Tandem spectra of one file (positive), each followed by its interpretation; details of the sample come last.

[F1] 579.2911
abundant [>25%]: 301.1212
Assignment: Best ion formula, uncertain: C32H44NaO8+. Another ion of the same compound would help confirm this. Eluted at 1792 s.
Peaks:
- 301.1212 = C21H17O2+

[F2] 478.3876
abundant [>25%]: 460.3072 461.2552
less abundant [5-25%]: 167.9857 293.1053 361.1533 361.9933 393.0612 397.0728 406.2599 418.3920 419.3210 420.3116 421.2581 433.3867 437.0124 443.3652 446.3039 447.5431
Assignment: Best ion formula, uncertain: C29H52NO4+. Much of the strong signal is not assigned to this ion. Eluted at 1807 s.

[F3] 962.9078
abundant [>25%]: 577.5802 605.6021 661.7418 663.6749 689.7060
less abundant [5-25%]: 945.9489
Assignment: Best ion formula, uncertain: C61H120NO6+. Eluted at 1794 s.

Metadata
Organism or sample type: Homo sapiens
Instrument: LTQ Velos ETD
Material: blood plasma
Clinical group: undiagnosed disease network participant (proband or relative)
Method: LC-MS/MS lipidomics, positive mode
Title: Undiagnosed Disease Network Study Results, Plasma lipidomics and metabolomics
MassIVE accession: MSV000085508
